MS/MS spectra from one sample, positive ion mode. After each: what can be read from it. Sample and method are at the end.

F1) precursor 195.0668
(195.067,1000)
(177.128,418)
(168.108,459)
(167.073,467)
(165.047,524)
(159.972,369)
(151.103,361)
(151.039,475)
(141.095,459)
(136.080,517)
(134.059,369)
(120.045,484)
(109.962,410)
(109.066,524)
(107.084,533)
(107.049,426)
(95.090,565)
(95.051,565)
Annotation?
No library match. Formula: undetermined. Neutral losses: CO to 167.073, C3H2O3 to 109.066. It comes off at 1.6 min.

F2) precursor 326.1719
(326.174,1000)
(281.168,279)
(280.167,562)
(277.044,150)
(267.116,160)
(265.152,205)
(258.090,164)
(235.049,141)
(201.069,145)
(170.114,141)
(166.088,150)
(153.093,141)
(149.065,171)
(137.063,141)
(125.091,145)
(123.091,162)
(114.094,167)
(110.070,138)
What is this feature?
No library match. Formula: undetermined. Neutral losses: CH2O2 to 280.167, C8H13NO5 to 123.091. It comes off at 1.9 min.

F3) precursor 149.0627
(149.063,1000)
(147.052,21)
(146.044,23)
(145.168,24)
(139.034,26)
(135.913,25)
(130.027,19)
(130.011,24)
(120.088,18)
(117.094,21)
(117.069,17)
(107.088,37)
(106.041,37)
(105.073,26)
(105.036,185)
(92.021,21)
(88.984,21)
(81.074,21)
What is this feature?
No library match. Formula: undetermined. Neutral losses: CO2 to 105.073. It comes off at 1.9 min.

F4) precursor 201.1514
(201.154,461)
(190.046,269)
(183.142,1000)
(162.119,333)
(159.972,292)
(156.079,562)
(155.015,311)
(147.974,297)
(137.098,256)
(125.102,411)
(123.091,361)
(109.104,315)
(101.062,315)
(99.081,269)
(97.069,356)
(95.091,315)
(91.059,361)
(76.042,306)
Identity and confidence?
Tentative composition C11H21O3+. A better scan would help confirm this. Much of the strong signal is not assigned to this ion. It comes off at 2.2 min.

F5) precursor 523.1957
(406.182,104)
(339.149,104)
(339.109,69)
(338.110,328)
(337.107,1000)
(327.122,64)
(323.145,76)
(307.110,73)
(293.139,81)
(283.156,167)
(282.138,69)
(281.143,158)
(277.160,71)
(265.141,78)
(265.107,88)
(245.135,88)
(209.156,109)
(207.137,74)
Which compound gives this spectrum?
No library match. Candidate ion formulas, none certain: C24H31N2O11+ (score 0.08, explains 95%). It comes off at 2.4 min.

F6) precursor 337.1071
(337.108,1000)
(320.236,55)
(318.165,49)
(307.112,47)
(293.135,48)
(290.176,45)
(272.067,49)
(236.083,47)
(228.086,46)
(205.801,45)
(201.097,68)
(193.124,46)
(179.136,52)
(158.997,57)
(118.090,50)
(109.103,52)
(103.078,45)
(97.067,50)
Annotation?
Composition C18H18NaO5+; not identified further. Another ion of the same compound would help confirm this. It comes off at 2.5 min.

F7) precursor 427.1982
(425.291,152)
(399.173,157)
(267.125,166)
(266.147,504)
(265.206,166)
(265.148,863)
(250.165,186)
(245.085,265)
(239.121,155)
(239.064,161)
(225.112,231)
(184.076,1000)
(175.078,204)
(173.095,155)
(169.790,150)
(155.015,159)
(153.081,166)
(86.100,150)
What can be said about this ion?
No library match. Formula: undetermined. Neutral losses: C6H10O5 to 265.148. It comes off at 2.5 min.

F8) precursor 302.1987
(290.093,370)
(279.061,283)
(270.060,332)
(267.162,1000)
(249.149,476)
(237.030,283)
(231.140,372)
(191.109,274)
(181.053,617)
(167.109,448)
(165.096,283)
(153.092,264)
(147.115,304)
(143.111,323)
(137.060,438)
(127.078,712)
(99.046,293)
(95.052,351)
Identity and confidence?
Tentative composition C15H28NO5+. It comes off at 2.8 min.

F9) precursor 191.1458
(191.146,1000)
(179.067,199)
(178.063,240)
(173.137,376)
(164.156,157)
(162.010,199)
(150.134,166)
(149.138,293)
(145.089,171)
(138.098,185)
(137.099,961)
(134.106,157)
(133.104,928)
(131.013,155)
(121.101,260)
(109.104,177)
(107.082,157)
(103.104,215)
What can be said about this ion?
Tentative composition C13H19O+. A better scan would help confirm this. Much of the strong signal is not assigned to this ion. It comes off at 3.0 min.

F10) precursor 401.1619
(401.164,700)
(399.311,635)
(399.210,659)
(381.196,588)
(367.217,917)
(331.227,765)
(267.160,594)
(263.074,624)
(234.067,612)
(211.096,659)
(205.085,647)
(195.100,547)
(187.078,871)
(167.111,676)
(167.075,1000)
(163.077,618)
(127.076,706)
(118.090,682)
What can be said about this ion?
Tentative composition C22H25O7+. A better scan would help confirm this. Much of the strong signal is not assigned to this ion. It comes off at 3.1 min.

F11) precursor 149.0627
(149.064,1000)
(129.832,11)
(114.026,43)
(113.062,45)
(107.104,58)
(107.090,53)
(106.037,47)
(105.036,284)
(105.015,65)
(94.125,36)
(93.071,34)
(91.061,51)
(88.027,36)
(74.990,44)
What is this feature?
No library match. Formula: undetermined. Neutral losses: H2O + NH3 to 114.026. Low-mass fragments fit 93.071 C7H9+. It comes off at 3.2 min.

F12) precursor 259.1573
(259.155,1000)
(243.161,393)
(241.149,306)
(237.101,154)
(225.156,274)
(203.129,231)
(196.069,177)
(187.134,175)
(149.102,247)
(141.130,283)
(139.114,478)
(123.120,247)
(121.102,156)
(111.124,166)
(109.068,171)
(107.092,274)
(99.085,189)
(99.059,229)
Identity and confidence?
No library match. Candidate ion formulas, none certain: C14H19N4O+ (score 0.46, explains 40%). Neutral losses: H2O to 241.149. Low-mass fragments fit 141.130 C9H17O+, 121.102 C9H13+. It comes off at 3.4 min.

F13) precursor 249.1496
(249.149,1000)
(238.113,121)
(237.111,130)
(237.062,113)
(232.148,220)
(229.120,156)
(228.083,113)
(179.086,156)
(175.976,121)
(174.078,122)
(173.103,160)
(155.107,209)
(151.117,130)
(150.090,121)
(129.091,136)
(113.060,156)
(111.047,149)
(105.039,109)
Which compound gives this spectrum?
Tentative composition C15H21O3+. It comes off at 3.5 min.

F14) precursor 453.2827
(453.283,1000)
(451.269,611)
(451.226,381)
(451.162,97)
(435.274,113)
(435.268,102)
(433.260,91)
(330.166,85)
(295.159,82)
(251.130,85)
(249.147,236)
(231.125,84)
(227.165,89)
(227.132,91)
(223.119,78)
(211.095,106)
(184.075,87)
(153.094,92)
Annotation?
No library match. Formula: undetermined. Neutral losses: H2O to 435.274. It comes off at 3.5 min.

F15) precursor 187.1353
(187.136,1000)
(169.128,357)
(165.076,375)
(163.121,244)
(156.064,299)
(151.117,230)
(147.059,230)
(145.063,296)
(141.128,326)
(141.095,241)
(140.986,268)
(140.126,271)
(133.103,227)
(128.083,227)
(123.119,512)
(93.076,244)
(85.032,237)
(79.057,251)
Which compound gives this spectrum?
Tentative composition C10H19O3+. Much of the strong signal is not assigned to this ion. It comes off at 3.5 min.

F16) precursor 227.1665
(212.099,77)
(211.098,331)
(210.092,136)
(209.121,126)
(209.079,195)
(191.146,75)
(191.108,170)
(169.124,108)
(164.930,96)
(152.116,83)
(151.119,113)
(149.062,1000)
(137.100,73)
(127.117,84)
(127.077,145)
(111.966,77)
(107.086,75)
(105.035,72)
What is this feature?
Tentative composition C13H23O3+. A better scan would help confirm this. Much of the strong signal is not assigned to this ion. It comes off at 3.6 min.

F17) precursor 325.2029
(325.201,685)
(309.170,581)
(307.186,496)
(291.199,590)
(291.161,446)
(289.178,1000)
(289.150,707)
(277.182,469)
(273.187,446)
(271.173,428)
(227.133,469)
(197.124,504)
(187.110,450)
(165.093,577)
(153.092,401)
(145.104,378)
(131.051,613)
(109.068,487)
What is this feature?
Tentative composition C18H29O5+. This spectrum alone may not be enough to confirm it. It comes off at 3.6 min.

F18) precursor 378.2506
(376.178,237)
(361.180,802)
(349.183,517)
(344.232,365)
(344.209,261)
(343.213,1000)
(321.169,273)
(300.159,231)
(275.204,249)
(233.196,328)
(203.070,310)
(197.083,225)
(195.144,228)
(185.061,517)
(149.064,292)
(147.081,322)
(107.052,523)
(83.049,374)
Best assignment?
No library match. Formula: undetermined. Neutral losses: H2O + NH3 to 343.213. It comes off at 3.6 min.

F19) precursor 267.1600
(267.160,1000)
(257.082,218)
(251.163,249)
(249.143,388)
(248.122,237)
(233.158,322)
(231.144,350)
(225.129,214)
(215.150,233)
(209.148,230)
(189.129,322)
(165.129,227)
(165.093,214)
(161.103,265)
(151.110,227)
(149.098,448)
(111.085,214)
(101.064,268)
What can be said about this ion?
Tentative composition C15H23O4+. Much of the strong signal is not assigned to this ion. It comes off at 3.8 min.

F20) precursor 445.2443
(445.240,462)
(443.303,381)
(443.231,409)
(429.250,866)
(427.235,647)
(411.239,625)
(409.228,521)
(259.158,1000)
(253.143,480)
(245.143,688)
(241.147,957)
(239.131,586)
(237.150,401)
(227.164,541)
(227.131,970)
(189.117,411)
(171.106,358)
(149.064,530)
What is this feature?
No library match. Formula: undetermined. Neutral losses: H2O to 427.235. It comes off at 4.5 min.

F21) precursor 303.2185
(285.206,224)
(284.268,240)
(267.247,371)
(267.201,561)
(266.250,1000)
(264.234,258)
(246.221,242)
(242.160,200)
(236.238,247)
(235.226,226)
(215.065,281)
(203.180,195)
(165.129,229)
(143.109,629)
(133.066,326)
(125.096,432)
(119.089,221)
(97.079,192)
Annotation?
Tentative composition C16H31O5+. Much of the strong signal is not assigned to this ion. It comes off at 4.6 min.

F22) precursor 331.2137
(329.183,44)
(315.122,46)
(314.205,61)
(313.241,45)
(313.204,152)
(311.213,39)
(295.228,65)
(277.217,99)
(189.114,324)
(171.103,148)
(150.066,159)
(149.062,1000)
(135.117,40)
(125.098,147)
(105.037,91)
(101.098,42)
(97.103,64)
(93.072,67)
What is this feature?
Tentative composition C17H31O6+. It comes off at 4.8 min.
Possible structures for C17H30O6 [M+H]+ (probability): O=C(O)CCCCCCCOC(=O)CCCCCCCC(=O)O (in silico), p=0.10 | something else, p=0.90
Assigned peaks: 313.204: C17H29O5+ (loss of H2O) | 189.114: C9H17O4+ | 171.103: C9H15O3+ | 149.062: C9H9O2+ | 135.117: C10H15+ | 125.098: C8H13O+ | 101.098: C6H13O+ | 97.103: C7H13+ | 93.072: C7H9+

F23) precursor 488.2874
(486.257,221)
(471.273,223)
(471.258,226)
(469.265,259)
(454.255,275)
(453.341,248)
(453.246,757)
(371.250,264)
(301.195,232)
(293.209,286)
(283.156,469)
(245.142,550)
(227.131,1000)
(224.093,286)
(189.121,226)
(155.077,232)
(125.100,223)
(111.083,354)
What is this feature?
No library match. Formula: undetermined. Neutral losses: NH3 to 471.258. It comes off at 4.8 min.

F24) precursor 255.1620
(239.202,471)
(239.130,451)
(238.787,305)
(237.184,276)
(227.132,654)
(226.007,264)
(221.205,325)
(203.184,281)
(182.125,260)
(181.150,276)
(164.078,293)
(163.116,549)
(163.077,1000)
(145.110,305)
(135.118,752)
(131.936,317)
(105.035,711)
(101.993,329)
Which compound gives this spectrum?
Tentative composition C14H23O4+. This spectrum alone may not be enough to confirm it. Much of the strong signal is not assigned to this ion. It comes off at 4.9 min.

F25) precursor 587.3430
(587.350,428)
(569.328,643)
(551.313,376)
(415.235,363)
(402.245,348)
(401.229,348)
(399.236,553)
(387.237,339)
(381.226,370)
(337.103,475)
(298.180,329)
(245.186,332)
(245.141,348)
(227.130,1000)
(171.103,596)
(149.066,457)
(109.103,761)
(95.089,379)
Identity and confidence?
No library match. Formula: undetermined. Low-mass fragments fit 109.103 C8H13+. It comes off at 5.7 min.

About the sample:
Source: Homo sapiens
Acquired on: maXis
Preparation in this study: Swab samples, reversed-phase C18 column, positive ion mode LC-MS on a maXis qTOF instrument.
Material: skin swab, chest
Method: C18 column, positive mode, maXis
Project: Surferbiome Morocco
Tags: surferbiome, americangut
